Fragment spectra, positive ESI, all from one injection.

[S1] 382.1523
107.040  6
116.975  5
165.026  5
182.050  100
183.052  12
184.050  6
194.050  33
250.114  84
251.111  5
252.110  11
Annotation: Ion C16H24N5O4S+, likely [M+H]+ of C16H23N5O4S; structure open. (p = 0.70). It comes off at 4.3 min.
Fragment ions: 116.975 C2HN2O2S+ | 250.114 C11H16N5S+ | 252.110 C10H14N5O3+
Chance of each structure for C16H23N5O4S [M+H]+: CSc1nc(NCC=C(C)C)c2ncn(C3OC(CO)C(O)C3O)c2n1, p=0.24 | C=C(C)CCNc1nc(SC)nc2c1ncn2C1OC(CO)C(O)C1O, p=0.14 | CSc1nc(NC=CC(C)C)c2ncn(C3OC(CO)C(O)C3O)c2n1, p=0.03 | other, p=0.59

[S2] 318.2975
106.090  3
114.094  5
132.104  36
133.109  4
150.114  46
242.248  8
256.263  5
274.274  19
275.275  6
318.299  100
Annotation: Best ion formula, uncertain: C18H40NO3+. May be an in-source fragment. (p = 0.57). It comes off at 4.8 min.
Fragment ions: 150.114 C6H16NO3+ | 242.248 C15H32NO+ | 256.263 C16H34NO+ | 274.274 C16H36NO2+ | 318.299 precursor

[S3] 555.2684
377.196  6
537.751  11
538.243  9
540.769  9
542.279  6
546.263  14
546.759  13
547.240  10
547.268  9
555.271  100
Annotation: Precursor loses NH3 to 538.243. It comes off at 5.0 min.

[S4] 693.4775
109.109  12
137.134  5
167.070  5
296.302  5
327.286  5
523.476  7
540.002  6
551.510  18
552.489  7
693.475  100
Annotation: By mass alone: 137.134 C10H17+. It comes off at 6.6 min.

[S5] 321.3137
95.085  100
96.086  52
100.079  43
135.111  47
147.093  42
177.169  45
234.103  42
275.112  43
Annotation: Best ion formula, uncertain: C22H41O+. This scan alone may not settle the call. Some main peaks are unassigned, so the spectrum may be mixed. It comes off at 8.4 min.

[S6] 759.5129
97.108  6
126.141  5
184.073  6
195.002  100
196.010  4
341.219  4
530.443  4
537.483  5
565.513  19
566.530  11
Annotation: Ion C39H77NaO10P+, likely [M+Na]+ of C39H77O10P; structure open. (p = 0.75). It comes off at 8.6 min.
Fragment ions: 195.002 C3H9NaO6P+

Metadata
Organism: Bacillus subtilis
Mass spectrometer: maXis
Study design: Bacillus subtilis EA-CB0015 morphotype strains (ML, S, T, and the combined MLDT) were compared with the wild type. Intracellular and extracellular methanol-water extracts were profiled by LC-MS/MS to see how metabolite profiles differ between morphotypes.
Sample: genotype: morphotype S; strain: EA-CB0015
Title: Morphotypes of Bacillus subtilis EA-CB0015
